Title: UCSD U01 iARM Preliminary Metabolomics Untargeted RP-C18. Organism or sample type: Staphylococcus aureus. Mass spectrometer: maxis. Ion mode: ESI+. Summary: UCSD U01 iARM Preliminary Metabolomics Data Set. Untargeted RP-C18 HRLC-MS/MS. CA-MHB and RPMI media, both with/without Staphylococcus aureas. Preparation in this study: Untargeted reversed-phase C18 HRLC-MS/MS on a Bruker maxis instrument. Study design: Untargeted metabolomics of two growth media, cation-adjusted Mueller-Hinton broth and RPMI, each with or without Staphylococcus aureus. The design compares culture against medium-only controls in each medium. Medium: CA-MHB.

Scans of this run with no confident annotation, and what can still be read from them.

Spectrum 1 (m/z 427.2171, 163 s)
M (5-25%): m/z 98.0598 [C5H8NO+] 140.0672 184.1570 330.2029 [C15H28N3O5+ (C4H3NO2 lost)]
S (>25%): m/z 169.1333 [C9H17N2O+] 183.1491 [C10H19N2O+] 197.1280 [C10H17N2O2+] 211.1416 [C6H19N4O4+] 215.1405 [C10H19N2O3+] 244.1309 [C10H18N3O4+]
Tentative composition C19H31N4O7+. A better scan would help confirm this.

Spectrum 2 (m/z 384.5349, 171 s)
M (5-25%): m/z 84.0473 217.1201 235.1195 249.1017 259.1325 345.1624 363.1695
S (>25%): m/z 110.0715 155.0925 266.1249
No annotation.

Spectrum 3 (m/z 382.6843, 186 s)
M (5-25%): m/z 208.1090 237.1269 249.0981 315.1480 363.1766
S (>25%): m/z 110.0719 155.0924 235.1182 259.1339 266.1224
Not annotated.

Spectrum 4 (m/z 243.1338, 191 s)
M (5-25%): m/z 85.0496 87.0585 87.1025 132.1030 [C6H14NO2+] 152.1099 170.1213 197.1238 198.1282
S (>25%): m/z 84.0462 [C4H6NO+] 86.0976 [C5H12N+]
Tentative composition C11H19N2O4+. Class: Carboxylic acids and derivatives. A better scan would help confirm this.
Possible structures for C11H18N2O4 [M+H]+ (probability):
  10% Pyroglutamylleucine, CC(C)CC(NC(=O)C1CCC(=O)N1)C(=O)O
  90% none of these

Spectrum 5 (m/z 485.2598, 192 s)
M (5-25%): m/z 133.1043 268.1653 [C13H22N3O3+] 341.1798
S (>25%): m/z 86.0976 [C5H12N+] 132.1026 [C6H14NO2+] 183.1492 [C10H19N2O+] 197.1290 [C10H17N2O2+] 211.1431 243.1361 387.2233 [C17H31N4O6+ (C5H6O2 lost)]
Tentative composition C22H37N4O8+. This ion alone may not settle the call.

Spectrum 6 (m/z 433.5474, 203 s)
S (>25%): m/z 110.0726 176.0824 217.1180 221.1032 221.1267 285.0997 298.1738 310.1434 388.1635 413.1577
No annotation.

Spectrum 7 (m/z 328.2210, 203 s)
M (5-25%): m/z 95.0267 104.0543 129.1030 [C6H13N2O+] 147.1086 230.1603
S (>25%): m/z 84.0467 86.0978 [C5H12N+] 183.1125 [C9H15N2O2+] 185.1653 [C10H21N2O+] 229.1551 [C11H21N2O3+ (C5H9NO lost)]
Likely formula C16H29N3O4 ([M+H]+, ion C16H30N3O4+). A better scan would help confirm this.
Possible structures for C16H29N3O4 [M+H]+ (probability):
  22% CCC(C)C(NC(=O)C1CCCN1C(=O)C(N)C(C)C)C(=O)O
  17% Diprotin B, CC(C)CC(NC(=O)C1CCCN1C(=O)C(N)C(C)C)C(=O)O
  61% none of these

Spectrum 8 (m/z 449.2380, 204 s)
W (<5%): m/z 130.9722 173.1345 [C13H17+] 259.7906 431.6800
M (5-25%): m/z 136.0794 143.1185 [C7H15N2O+] 182.0808 [C9H12NO3+] 233.1315 280.1385
S (>25%): m/z 279.1335
Likely formula C22H32N4O6 ([M+H]+, ion C22H33N4O6+). A better scan would help confirm this.
Possible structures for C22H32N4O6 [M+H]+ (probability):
  15% CCC(C)C(NC(=O)CN)C(=O)N1CCCC1C(=O)NC(Cc1ccc(O)cc1)C(=O)O (in silico)
  3% CC(N)C(=O)NC(C(=O)N1CCCC1C(=O)NC(Cc1ccc(O)cc1)C(=O)O)C(C)C (in silico)
  82% none of these

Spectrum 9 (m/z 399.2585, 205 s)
M (5-25%): m/z 86.0958 [C5H12N+] 110.0720 [C5H8N3+] 197.1271 203.1401 [C9H19N2O3+] 212.1479 229.1542 [C11H21N2O3+]
S (>25%): m/z 169.1348 [C9H17N2O+] 183.1490 [C10H19N2O+] 211.1439 [C11H19N2O2+] 300.1907 [C14H26N3O4+ (C5H9NO lost)]
Likely formula C19H34N4O5 ([M+H]+, ion C19H35N4O5+). Class: Polypeptides. A better scan would help confirm this.
Possible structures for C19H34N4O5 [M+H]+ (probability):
  5% CCC(C)C(NC(=O)C1CCCN1C(=O)C(N)C(C)C)C(=O)NC(C)C(=O)O (in silico)
  5% CC(C)CC(NC(=O)C1CCCN1C(=O)C(N)C(C)C)C(=O)NC(C)C(=O)O (in silico)
  90% none of these

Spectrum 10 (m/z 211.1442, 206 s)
M (5-25%): m/z 86.0985 [C5H12N+] 120.0787 139.1338 153.0661 [C7H9N2O2+ (C4H10 lost)] 155.0756 155.1529 211.1425 [C11H19N2O2+ (precursor)]
S (>25%): m/z 138.1298 [C9H16N+ (C2H3NO2 lost)] 154.0734 183.1489 [C10H19N2O+ (CO lost)]
[M+H]+ of C11H18N2O2; a weak lead is Cyclo(proline-leucine), CC(C)CC1NC(=O)C2CCCN2C1=O or something close to it.
Possible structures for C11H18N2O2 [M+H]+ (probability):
  58% Cyclo(proline-leucine), CC(C)CC1NC(=O)C2CCCN2C1=O
  42% none of these

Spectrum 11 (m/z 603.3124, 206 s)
M (5-25%): m/z 136.0768 [C8H10NO+] 147.0781 [C5H11N2O3+] 169.1332 [C9H17N2O+] 227.1029 233.1257 [C8H17N4O4+] 245.1324 360.1943 603.3088 [C29H43N6O8+ (precursor)]
S (>25%): m/z 197.1284 [C10H17N2O2+] 244.1287
[M+H]+ of C29H42N6O8; a weak lead is CC(C)C(N)C(=O)N1CCCC1C(=O)NC(Cc1ccc(O)cc1)C(=O)N1CCCC1C(=O)NC(CCC(N)=O)C(=O)O or something close to it. A better scan would help confirm this.
Possible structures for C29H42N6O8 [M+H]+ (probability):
  68% CC(C)C(N)C(=O)N1CCCC1C(=O)NC(Cc1ccc(O)cc1)C(=O)N1CCCC1C(=O)NC(CCC(N)=O)C(=O)O
  32% none of these

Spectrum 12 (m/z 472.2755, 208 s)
S (>25%): m/z 127.0874 [C6H11N2O+] 147.0747 155.0815 [C7H11N2O2+] 169.1336 [C9H17N2O+] 183.1492 [C10H19N2O+] 184.1561 [C8H18N5+] 197.1278 211.1443 [C11H19N2O2+] 226.1528 [C6H20N5O4+] 357.2144 [C16H29N4O5+]
Likely formula C21H37N5O7 ([M+H]+, ion C21H38N5O7+).

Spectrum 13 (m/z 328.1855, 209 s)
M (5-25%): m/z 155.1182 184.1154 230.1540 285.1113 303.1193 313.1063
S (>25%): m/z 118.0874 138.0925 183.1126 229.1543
Small ions: 118.0874 C5H12NO2+. Ranked ion formulas (unconfirmed): C15H26N3O5+ 0.15.

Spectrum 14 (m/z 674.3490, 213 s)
W (<5%): m/z 407.1901
M (5-25%): m/z 143.1180 [C7H15N2O+] 147.0759 [C5H11N2O3+] 227.1020 233.1289 [C13H17N2O2+] 245.1299 261.1231 268.1656 504.2438
S (>25%): m/z 244.1287
[M+H]+ of C32H47N7O9; a weak lead is CC(N)C(=O)NC(C(=O)N1CCCC1C(=O)NC(Cc1ccc(O)cc1)C(=O)N1CCCC1C(=O)NC(CCC(N)=O)C(=O)O)C(C)C or something close to it.
Possible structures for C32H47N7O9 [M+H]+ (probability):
  50% CC(N)C(=O)NC(C(=O)N1CCCC1C(=O)NC(Cc1ccc(O)cc1)C(=O)N1CCCC1C(=O)NC(CCC(N)=O)C(=O)O)C(C)C
  50% none of these

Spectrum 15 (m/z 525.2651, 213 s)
M (5-25%): m/z 130.0500 [C5H8NO3+] 148.0819 183.1497 [C10H19N2O+] 211.1428 227.1022 245.1318 314.1707
S (>25%): m/z 147.0778 [C5H11N2O3+] 217.1175 244.1291 [C10H18N3O4+]
Tentative composition C23H37N6O8+.

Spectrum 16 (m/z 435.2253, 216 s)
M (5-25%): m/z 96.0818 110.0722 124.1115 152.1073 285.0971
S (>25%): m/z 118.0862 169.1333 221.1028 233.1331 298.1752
Small ions: 118.0862 C5H12NO2+, 96.0818 C6H10N+.

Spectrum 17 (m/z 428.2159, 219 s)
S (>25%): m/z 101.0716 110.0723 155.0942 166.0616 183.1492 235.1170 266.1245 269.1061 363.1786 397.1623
Small ions: 101.0716 C4H9N2O+.

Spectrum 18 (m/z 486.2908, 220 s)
S (>25%): m/z 127.0851 155.0822 [C7H11N2O2+] 169.1340 [C9H17N2O+] 197.1285 [C10H17N2O2+] 215.1423 226.1536 244.1278 245.1142 [C10H17N2O5+] 316.1866 339.2354 [C16H35O7+]
Likely formula C22H39N5O7 ([M+H]+, ion C22H40N5O7+).

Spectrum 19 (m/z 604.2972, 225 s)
S (>25%): m/z 136.0765 [C8H10NO+] 169.1338 [C9H17N2O+] 197.1282 [C10H17N2O2+] 227.1016 233.1283 [C13H17N2O2+] 261.1214 326.1693 360.1901 489.2333 [C24H33N4O7+] 604.2960 [C29H42N5O9+ (precursor)]
Likely beta-casochemotide-1, CC(C)C(NC(=O)C1CCCN1C(=O)C(N)Cc1ccc(O)cc1)C(=O)NC(CCC(=O)O)C(=O)N1CCCC1C(=O)O or a close isomer (C29H41N5O9, [M+H]+).
Possible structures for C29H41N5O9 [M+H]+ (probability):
  74% beta-casochemotide-1, CC(C)C(NC(=O)C1CCCN1C(=O)C(N)Cc1ccc(O)cc1)C(=O)NC(CCC(=O)O)C(=O)N1CCCC1C(=O)O
  26% none of these

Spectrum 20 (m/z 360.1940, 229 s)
M (5-25%): m/z 110.0710 [C5H8N3+] 120.0809 [C8H10N+] 132.1022 [C6H14NO2+] 153.1047 181.0971 [C9H13N2O2+] 183.1496 [C10H19N2O+] 201.1078 [C9H17N2OS+] 230.1577
S (>25%): m/z 104.0532 [C4H10NS+] 229.1547 [C11H21N2O3+]
Likely formula C16H29N3O4S ([M+H]+, ion C16H30N3O4S+).
Possible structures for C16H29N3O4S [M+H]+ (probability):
  26% Met-Pro-Ile, CCC(C)C(NC(=O)C1CCCN1C(=O)C(N)CCSC)C(=O)O
  21% Met-Pro-Leu, CSCCC(N)C(=O)N1CCCC1C(=O)NC(CC(C)C)C(=O)O
  53% none of these

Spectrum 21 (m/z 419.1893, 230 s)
W (<5%): m/z 110.0709 320.1582
M (5-25%): m/z 183.1495 209.0522 212.1479 307.1069 308.1575 [C13H23N3NaO4+]
S (>25%): m/z 211.1443 306.1056 [C12H17N3NaO5+] 419.1890 [C18H28N4NaO6+ (precursor)]
Likely formula C18H28N4O6 ([M+Na]+, ion C18H28N4NaO6+).
Possible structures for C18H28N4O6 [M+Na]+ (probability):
  15% CCC(C)C(NC(=O)C1CCCN1C(=O)CNC(=O)C1CCC(=O)N1)C(=O)O (in silico)
  5% CC(C)CC(NC(=O)C1CCCN1C(=O)CNC(=O)C1CCC(=O)N1)C(=O)O (in silico)
  80% none of these

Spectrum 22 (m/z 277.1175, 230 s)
M (5-25%): m/z 84.0457 [C4H6NO+] 103.0553 [C8H7+] 107.0483 [C7H7O+] 110.0716 121.0841 166.0858 [C9H12NO2+] 183.1500 186.0895 219.0562
S (>25%): m/z 120.0820 [C8H10N+]
Tentative composition C14H17N2O4+.
Possible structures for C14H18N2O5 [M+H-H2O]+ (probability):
  26% Glutamylphenylalanine, NC(CCC(=O)NC(Cc1ccccc1)C(=O)O)C(=O)O
  74% none of these

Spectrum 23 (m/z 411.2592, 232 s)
M (5-25%): m/z 112.1129 [C7H14N+] 141.1383 [C8H17N2+] 154.1053 183.1490 [C10H19N2O+]
S (>25%): m/z 153.1022 [C8H13N2O+] 169.1330 [C9H17N2O+] 181.0972 [C9H13N2O2+] 197.1278 [C10H17N2O2+] 215.1385 [C10H19N2O3+] 298.1747 [C14H24N3O4+]
Likely formula C20H34N4O5 ([M+H]+, ion C20H35N4O5+).

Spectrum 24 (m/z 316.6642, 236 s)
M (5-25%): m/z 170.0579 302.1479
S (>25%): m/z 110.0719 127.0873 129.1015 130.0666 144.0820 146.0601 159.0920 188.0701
Unassigned.

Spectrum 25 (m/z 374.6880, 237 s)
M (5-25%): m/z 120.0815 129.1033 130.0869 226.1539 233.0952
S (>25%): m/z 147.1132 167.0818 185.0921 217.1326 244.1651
No confident match or formula.

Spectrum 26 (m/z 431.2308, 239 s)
W (<5%): m/z 153.1034 173.1292 [C8H17N2O2+] 237.1211
M (5-25%): m/z 86.0978 [C5H12N+] 157.1333 [C8H17N2O+] 248.1132 249.1087 263.1391 [C14H19N2O3+] 334.1736
S (>25%): m/z 247.1104 [C10H19N2O3S+]
[M+H]+ of C19H34N4O5S; a weak lead is CSCCC(NC(=O)C1CCCN1C(=O)C(CC(C)C)NC(=O)C(C)N)C(=O)O or something close to it.
Possible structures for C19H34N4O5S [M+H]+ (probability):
  30% CCC(C)C(NC(=O)C(C)N)C(=O)N1CCCC1C(=O)NC(CCSC)C(=O)O
  16% CSCCC(NC(=O)C1CCCN1C(=O)C(CC(C)C)NC(=O)C(C)N)C(=O)O
  54% none of these

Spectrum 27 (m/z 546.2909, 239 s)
M (5-25%): m/z 143.1183 [C7H15N2O+] 234.1310 279.1332 376.1853
S (>25%): m/z 136.0756 [C8H10NO+] 183.1486 211.1440 [C11H19N2O2+] 233.1281 [C13H17N2O2+] 261.1231 286.1752
Likely formula C27H39N5O7 ([M+H]+, ion C27H40N5O7+).

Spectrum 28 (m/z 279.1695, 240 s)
M (5-25%): m/z 121.0843 130.0641 [C9H8N+] 169.0573 188.0455 221.1479
S (>25%): m/z 84.0828 [C5H10N+] 86.0961 [C5H12N+] 110.0736 120.0800 [C8H10N+] 201.0436
Likely formula C15H22N2O3 ([M+H]+, ion C15H23N2O3+). A better scan would help confirm this.

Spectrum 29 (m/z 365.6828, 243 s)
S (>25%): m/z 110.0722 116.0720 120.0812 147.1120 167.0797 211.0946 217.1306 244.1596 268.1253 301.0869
Small ions: 147.1120 C6H15N2O2+, 116.0720 C5H10NO2+.

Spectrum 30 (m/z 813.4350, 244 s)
M (5-25%): m/z 183.1494 [C10H19N2O+] 598.3246 813.4340 [C36H61N8O13+ (precursor)]
S (>25%): m/z 211.1440 217.1178 312.1911 318.1646 528.3014 529.3029 597.3221
Likely formula C36H60N8O13 ([M+H]+, ion C36H61N8O13+).

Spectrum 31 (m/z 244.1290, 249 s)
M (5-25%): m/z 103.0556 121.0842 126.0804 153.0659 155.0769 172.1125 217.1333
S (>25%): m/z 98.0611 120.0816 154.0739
Mass differences fit C3H9NO2 to 153.0659. Small ions: 120.0816 C8H10N+. Ranked ion formulas (unconfirmed): C10H18N3O4+ 0.33.

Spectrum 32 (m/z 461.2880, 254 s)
M (5-25%): m/z 205.1009 [C16H13+] 211.1446 [C11H19N2O2+] 224.1579
S (>25%): m/z 110.0721 [C5H8N3+] 157.0974 [C7H13N2O2+] 178.1339 [C10H16N3+] 183.1489 [C10H19N2O+] 223.1558 [C11H19N4O+] 229.1550 [C11H21N2O3+] 251.1480 [C7H19N6O4+]
Tentative composition C23H37N6O4+.

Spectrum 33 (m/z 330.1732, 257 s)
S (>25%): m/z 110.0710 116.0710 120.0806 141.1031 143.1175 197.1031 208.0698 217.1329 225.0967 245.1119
Small ions: 116.0710 C5H10NO2+.

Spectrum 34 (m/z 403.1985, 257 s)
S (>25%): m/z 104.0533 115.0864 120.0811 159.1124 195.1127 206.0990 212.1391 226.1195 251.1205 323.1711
Small ions: 115.0864 C5H11N2O+. Ranked ion formulas (unconfirmed): C20H27N4O5+ 0.17.
